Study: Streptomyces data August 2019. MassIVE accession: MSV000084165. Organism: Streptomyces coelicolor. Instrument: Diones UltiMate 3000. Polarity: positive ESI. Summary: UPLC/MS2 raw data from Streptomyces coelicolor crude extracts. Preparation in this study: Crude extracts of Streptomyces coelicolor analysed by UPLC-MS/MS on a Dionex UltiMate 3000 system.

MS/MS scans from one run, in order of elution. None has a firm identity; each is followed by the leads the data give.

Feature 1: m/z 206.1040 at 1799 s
69.0342|100 "C4H5O+"
73.0291|67 "C3H5O2+"
81.8698|3
88.0762|7 "C4H10NO+"
97.9834|3
111.1171|3
114.0911|5 "C6H12NO+"
120.0807|16
160.0963|56 "C7H14NO3+"
188.1065|44
206.1011|21 "C8H16NO5+ (precursor)"
Annotation: Best ion formula, uncertain: C8H16NO5+. Confidence 0.61.

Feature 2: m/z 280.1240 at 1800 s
67.9593|2
69.0707|9 "C5H9+"
135.0665|5 "C6H7N4+"
151.0385|4
165.0219|15 "C6H5N4S+"
194.0489|36 "C7H8N5S+"
196.0646|100 "C7H10N5S+"
197.0365|4
206.0491|12 "C8H8N5S+"
208.0652|4
209.0372|4
212.0598|18 "C7H10N5OS+"
224.0590|20 "C8H10N5OS+"
234.0936|5
245.0849|9 "C12H13N4S+"
262.1112|32 "C12H16N5S+"
280.1217|17 "C12H18N5OS+ (precursor)"
Annotation: Best ion formula, uncertain: C12H18N5OS+. Confidence 0.67.
Candidates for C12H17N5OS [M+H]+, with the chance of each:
- CSc1nc(N(C)CC=C(C)CO)c2[nH]cnc2n1 (in silico) (0.17)
- none of these (0.83)

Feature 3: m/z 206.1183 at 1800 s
69.0342|96 "C4H5O+"
73.0291|65 "C3H5O2+"
88.0760|10 "C4H10NO+"
104.9127|3
110.1045|2
114.0913|6 "C6H12NO+"
120.0807|16 "C8H10N+"
134.0807|6
160.0963|53
188.1067|47 "C12H14NO+"
206.1171|100 "C12H16NO2+ (precursor)"
Annotation: Best ion formula, uncertain: C12H16NO2+. Confidence 0.87.
Candidates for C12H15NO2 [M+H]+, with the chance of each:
- N-(2-hydroxy-2-phenylethyl)but-2-enamide, CC=CC(=O)NCC(O)c1ccccc1 (0.17)
- N-(2-hydroxy-2-phenylethyl)cyclopropanecarboxamide, O=C(NCC(O)c1ccccc1)C1CC1 (0.05)
- none of these (0.78)

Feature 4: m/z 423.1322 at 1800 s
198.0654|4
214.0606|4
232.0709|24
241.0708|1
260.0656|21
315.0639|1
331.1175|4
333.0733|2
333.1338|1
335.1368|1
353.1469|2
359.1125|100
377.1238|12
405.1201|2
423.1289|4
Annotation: Neutral losses: CH2O2 to 377.1238, CH2O2 + H2O to 359.1125. Tentative formulas, best first: C20H24ClN2O6+ (100% of fragment height); C21H19N4O6+ (97% of fragment height).

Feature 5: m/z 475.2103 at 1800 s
69.0343|19 "C4H5O+"
128.1069|14 "C7H14NO+"
204.1016|81 "C12H14NO2+"
256.0954|11 "C15H14NO3+"
299.1027|12 "C16H15N2O4+"
301.1172|11 "C16H17N2O4+"
311.1011|53 "C17H15N2O4+"
343.1267|20 "C18H19N2O5+"
353.1486|13 "C20H21N2O4+"
369.1430|100 "C20H21N2O5+"
370.1487|11
371.1594|42 "C20H23N2O5+"
387.1544|18 "C20H23N2O6+"
395.1580|42 "C22H23N2O5+"
413.1703|79 "C22H25N2O6+"
421.1736|21 "C24H25N2O5+"
439.1851|78 "C24H27N2O6+"
457.1945|36 "C24H29N2O7+"
Annotation: Best ion formula, uncertain: C24H31N2O8+. Confidence 0.61.

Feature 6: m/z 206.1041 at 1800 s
69.0342|100 "C4H5O+"
73.0291|72 "C3H5O2+"
88.0759|12 "C4H10NO+"
114.0914|7 "C6H12NO+"
116.0566|3
120.0807|15
134.0809|4
160.0964|67 "C7H14NO3+"
188.0911|6 "C8H14NO4+"
188.1065|45
206.1010|21 "C8H16NO5+ (precursor)"
Annotation: Best ion formula, uncertain: C8H16NO5+. Confidence 0.61.

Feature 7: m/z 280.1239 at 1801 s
69.0707|5 "C5H9+"
135.0665|7 "C6H7N4+"
138.0912|2
151.0390|3
165.0223|8 "C6H5N4S+"
189.1156|3
194.0491|30 "C7H8N5S+"
196.0646|100 "C7H10N5S+"
206.0488|7 "C8H8N5S+"
208.0645|4 "C8H10N5S+"
212.0589|12 "C7H10N5OS+"
224.0591|12 "C8H10N5OS+"
228.8349|3
234.0938|4
242.0698|3
245.0853|6 "C12H13N4S+"
262.1113|25 "C12H16N5S+"
280.1219|12 "C12H18N5OS+ (precursor)"
Annotation: Best ion formula, uncertain: C12H18N5OS+. Confidence 0.67.
Candidates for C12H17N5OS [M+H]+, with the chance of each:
- CSc1nc(N(C)CC=C(C)CO)c2[nH]cnc2n1 (in silico) (0.17)
- none of these (0.83)

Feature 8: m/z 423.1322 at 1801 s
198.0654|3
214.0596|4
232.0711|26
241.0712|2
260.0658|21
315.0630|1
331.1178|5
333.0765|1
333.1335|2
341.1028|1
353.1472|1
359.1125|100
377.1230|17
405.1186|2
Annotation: Neutral losses: CH2O2 to 377.1230, CH2O2 + H2O to 359.1125. Tentative formulas, best first: C20H24ClN2O6+ (100% of fragment height); C21H19N4O6+ (97% of fragment height).

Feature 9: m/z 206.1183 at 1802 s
66.0242|3
69.0342|100 "C4H5O+"
73.0291|63 "C3H5O2+"
88.0761|12 "C4H10NO+"
114.0915|7 "C6H12NO+"
120.0810|14 "C8H10N+"
160.0967|49
160.1104|6 "C11H14N+"
188.1066|45 "C12H14NO+"
206.1171|79 "C12H16NO2+ (precursor)"
Annotation: Best ion formula, uncertain: C12H16NO2+. Confidence 0.87.
Candidates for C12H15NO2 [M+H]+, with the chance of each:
- N-(2-hydroxy-2-phenylethyl)but-2-enamide, CC=CC(=O)NCC(O)c1ccccc1 (0.17)
- N-(2-hydroxy-2-phenylethyl)cyclopropanecarboxamide, O=C(NCC(O)c1ccccc1)C1CC1 (0.05)
- none of these (0.78)

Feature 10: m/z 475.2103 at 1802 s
69.0342|10 "C4H5O+"
116.0705|8 "C5H10NO2+"
204.1013|59 "C12H14NO2+"
256.0966|11 "C15H14NO3+"
299.1010|10 "C16H15N2O4+"
311.1023|41 "C17H15N2O4+"
326.1371|11 "C19H20NO4+"
343.1290|18 "C18H19N2O5+"
351.1327|11
369.1431|100 "C20H21N2O5+"
370.1499|10 "C17H24NO8+"
371.1582|36 "C20H23N2O5+"
387.1537|14 "C20H23N2O6+"
395.1581|32 "C22H23N2O5+"
413.1696|51 "C22H25N2O6+"
421.1747|21 "C24H25N2O5+"
439.1859|64 "C24H27N2O6+"
457.1935|25 "C24H29N2O7+"
Annotation: Best ion formula, uncertain: C24H31N2O8+. Confidence 0.61.

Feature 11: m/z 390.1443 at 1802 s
101.8693|5
132.0807|10 "C9H10N+"
236.8310|6
252.0665|6 "C15H10NO3+"
315.0969|55 "C19H16NaO3+"
330.1199|100 "C18H17N3NaO2+"
330.1562|9
390.1386|24 "C20H21N3NaO4+ (precursor)"
Annotation: C20H21N3NaO4+; most likely C20H21N3O4 as [M+Na]+. No structure assigned. Another ion of the same compound would help confirm this. Confidence 0.86.

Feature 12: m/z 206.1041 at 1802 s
69.0342|100 "C4H5O+"
72.8769|3
73.0291|71 "C3H5O2+"
88.0760|9 "C4H10NO+"
114.0914|7 "C6H12NO+"
120.0808|17
160.0965|54 "C7H14NO3+"
188.1064|44
206.1009|23 "C8H16NO5+ (precursor)"
Annotation: Best ion formula, uncertain: C8H16NO5+. Confidence 0.61.

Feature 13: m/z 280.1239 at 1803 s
64.9761|2
131.8772|2
135.0663|3
151.0385|2
156.0907|2
160.1966|2
165.0223|7 "C6H5N4S+"
194.0488|19 "C7H8N5S+"
196.0646|100 "C7H10N5S+"
206.0476|4 "C8H8N5S+"
208.0643|3
212.0602|11 "C7H10N5OS+"
219.0686|2
224.0599|11 "C8H10N5OS+"
234.0947|5
245.0846|5 "C12H13N4S+"
262.1115|23 "C12H16N5S+"
280.1227|9 "C12H18N5OS+ (precursor)"
Annotation: Best ion formula, uncertain: C12H18N5OS+. Confidence 0.67.
Candidates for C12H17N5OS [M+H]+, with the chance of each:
- CSc1nc(N(C)CC=C(C)CO)c2[nH]cnc2n1 (in silico) (0.17)
- none of these (0.83)

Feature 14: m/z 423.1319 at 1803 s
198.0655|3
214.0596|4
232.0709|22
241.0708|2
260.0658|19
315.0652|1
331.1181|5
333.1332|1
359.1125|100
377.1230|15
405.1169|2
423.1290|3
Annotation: Neutral losses: CH2O2 to 377.1230, CH2O2 + H2O to 359.1125. Tentative formulas, best first: C21H19N4O6+ (100% of fragment height); C20H24ClN2O6+ (100% of fragment height).

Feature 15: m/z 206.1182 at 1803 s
69.0342|100 "C4H5O+"
70.0657|5 "C4H8N+"
73.0291|95 "C3H5O2+"
82.9656|3
88.0761|9 "C4H10NO+"
91.0993|3
111.9974|3
113.9185|3
114.0914|6 "C6H12NO+"
120.0807|14 "C8H10N+"
135.9722|4
160.0757|4 "C10H10NO+"
160.0964|75
188.0925|5
188.1066|39 "C12H14NO+"
206.1171|97 "C12H16NO2+ (precursor)"
Annotation: Best ion formula, uncertain: C12H16NO2+. Confidence 0.87.
Candidates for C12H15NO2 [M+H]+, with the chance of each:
- N-(2-hydroxy-2-phenylethyl)but-2-enamide, CC=CC(=O)NCC(O)c1ccccc1 (0.17)
- N-(2-hydroxy-2-phenylethyl)cyclopropanecarboxamide, O=C(NCC(O)c1ccccc1)C1CC1 (0.05)
- none of these (0.78)

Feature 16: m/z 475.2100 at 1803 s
69.0342|18 "C4H5O+"
128.1067|9 "C7H14NO+"
204.1014|69 "C12H14NO2+"
299.1018|12 "C16H15N2O4+"
300.1209|9 "C17H18NO4+"
301.1170|12 "C16H17N2O4+"
311.1014|47 "C17H15N2O4+"
313.1167|9 "C17H17N2O4+"
343.1284|17 "C18H19N2O5+"
353.1487|12 "C20H21N2O4+"
369.1433|100 "C20H21N2O5+"
370.1502|14 "C17H24NO8+"
371.1595|31 "C20H23N2O5+"
395.1574|34 "C22H23N2O5+"
413.1692|57 "C22H25N2O6+"
421.1747|19 "C24H25N2O5+"
439.1850|51 "C24H27N2O6+"
457.1946|27 "C24H29N2O7+"
Annotation: Best ion formula, uncertain: C24H31N2O8+. Confidence 0.61.

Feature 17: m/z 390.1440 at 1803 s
127.0320|4
132.0805|6 "C9H10N+"
203.1554|6
231.1478|7 "C14H19N2O+"
287.1107|5
315.0972|50 "C19H16NaO3+"
330.1202|100 "C18H17N3NaO2+"
368.9818|5
384.3469|5
390.1404|30 "C20H21N3NaO4+ (precursor)"
Annotation: C20H21N3NaO4+; most likely C20H21N3O4 as [M+Na]+. No structure assigned. Another ion of the same compound would help confirm this. Confidence 0.86.

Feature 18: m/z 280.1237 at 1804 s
69.0706|4
96.0613|2
165.0231|4 "C6H5N4S+"
179.0383|2
194.0491|17 "C7H8N5S+"
196.0646|100 "C7H10N5S+"
206.0492|5 "C8H8N5S+"
212.0591|7 "C7H10N5OS+"
224.0593|6 "C8H10N5OS+"
234.0937|3
238.9034|2
245.0852|6 "C12H13N4S+"
258.9670|2
262.1116|17 "C12H16N5S+"
280.1226|10 "C12H18N5OS+ (precursor)"
Annotation: Best ion formula, uncertain: C12H18N5OS+. Confidence 0.67.
Candidates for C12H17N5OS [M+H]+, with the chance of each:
- CSc1nc(N(C)CC=C(C)CO)c2[nH]cnc2n1 (in silico) (0.17)
- none of these (0.83)

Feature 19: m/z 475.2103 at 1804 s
69.0342|18 "C4H5O+"
204.1014|74 "C12H14NO2+"
213.1237|9 "C10H17N2O3+"
256.0952|15 "C15H14NO3+"
299.1027|13 "C16H15N2O4+"
300.1206|10
311.1017|46 "C17H15N2O4+"
313.1174|11 "C17H17N2O4+"
343.1277|15 "C18H19N2O5+"
353.1503|10 "C20H21N2O4+"
369.1432|100 "C20H21N2O5+"
371.1595|36 "C20H23N2O5+"
387.1545|13 "C20H23N2O6+"
395.1567|31
413.1698|68 "C22H25N2O6+"
421.1732|21 "C24H25N2O5+"
439.1850|74 "C24H27N2O6+"
457.1963|24 "C24H29N2O7+"
Annotation: Best ion formula, uncertain: C24H31N2O8+. Confidence 0.61.

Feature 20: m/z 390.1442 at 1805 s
53.9157|5
91.8844|5
96.8570|5
116.8455|6
132.0809|5 "C9H10N+"
153.8991|5
203.1538|7
287.1139|8 "C17H16N2NaO+"
315.0971|48 "C19H16NaO3+"
330.1205|100 "C18H17N3NaO2+"
390.1430|28 "C20H21N3NaO4+ (precursor)"
Annotation: C20H21N3NaO4+; most likely C20H21N3O4 as [M+Na]+. No structure assigned. Another ion of the same compound would help confirm this. Confidence 0.86.

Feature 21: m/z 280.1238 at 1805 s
151.0378|2
165.0229|4
165.2098|2
179.0374|2
194.0488|12 "C7H8N5S+"
196.0646|100 "C7H10N5S+"
206.0483|4 "C8H8N5S+"
208.0641|3
212.0591|7 "C7H10N5OS+"
224.0594|5 "C8H10N5OS+"
234.0947|2
245.0847|4 "C12H13N4S+"
262.1122|19 "C12H16N5S+"
280.1231|8 "C12H18N5OS+ (precursor)"
Annotation: Best ion formula, uncertain: C12H18N5OS+. Confidence 0.67.
Candidates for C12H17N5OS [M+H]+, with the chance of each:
- CSc1nc(N(C)CC=C(C)CO)c2[nH]cnc2n1 (in silico) (0.17)
- none of these (0.83)

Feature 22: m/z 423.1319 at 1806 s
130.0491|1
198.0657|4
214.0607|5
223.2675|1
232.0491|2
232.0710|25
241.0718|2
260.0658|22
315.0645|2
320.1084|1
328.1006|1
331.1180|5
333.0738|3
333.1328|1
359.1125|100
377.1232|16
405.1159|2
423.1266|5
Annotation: Neutral losses: CH2O2 to 377.1232, CH2O2 + H2O to 359.1125. Tentative formulas, best first: C21H19N4O6+ (93% of fragment height).

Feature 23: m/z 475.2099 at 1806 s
69.0342|15 "C4H5O+"
204.1015|67 "C12H14NO2+"
256.0960|14 "C15H14NO3+"
301.1178|9 "C16H17N2O4+"
311.1021|44 "C17H15N2O4+"
313.1167|9 "C17H17N2O4+"
343.1271|17 "C18H19N2O5+"
353.1488|13 "C20H21N2O4+"
369.1428|100 "C20H21N2O5+"
370.1503|13 "C17H24NO8+"
371.1589|31 "C20H23N2O5+"
381.1430|11 "C21H21N2O5+"
387.1535|12 "C20H23N2O6+"
395.1575|36 "C22H23N2O5+"
413.1693|58 "C22H25N2O6+"
421.1746|22 "C24H25N2O5+"
439.1861|69 "C24H27N2O6+"
457.1953|25 "C24H29N2O7+"
Annotation: Best ion formula, uncertain: C24H31N2O8+. Confidence 0.61.

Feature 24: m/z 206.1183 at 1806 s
57.0882|3
69.0342|100 "C4H5O+"
73.0291|94 "C3H5O2+"
88.0763|13 "C4H10NO+"
114.0915|9 "C6H12NO+"
120.0806|10 "C8H10N+"
134.0808|6
160.0964|85
188.1064|38 "C12H14NO+"
206.1171|90 "C12H16NO2+ (precursor)"
Annotation: Best ion formula, uncertain: C12H16NO2+. Confidence 0.87.
Candidates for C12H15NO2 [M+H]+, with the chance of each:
- N-(2-hydroxy-2-phenylethyl)but-2-enamide, CC=CC(=O)NCC(O)c1ccccc1 (0.17)
- N-(2-hydroxy-2-phenylethyl)cyclopropanecarboxamide, O=C(NCC(O)c1ccccc1)C1CC1 (0.05)
- none of these (0.78)

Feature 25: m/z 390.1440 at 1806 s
60.9148|5
65.9444|4
85.1075|4
96.1114|4
217.0740|5
277.0850|5
287.1146|6 "C17H16N2NaO+"
298.0948|5
315.0965|60 "C19H16NaO3+"
330.1203|100 "C18H17N3NaO2+"
372.1586|5
390.1411|34 "C20H21N3NaO4+ (precursor)"
Annotation: C20H21N3NaO4+; most likely C20H21N3O4 as [M+Na]+. No structure assigned. Another ion of the same compound would help confirm this. Confidence 0.86.
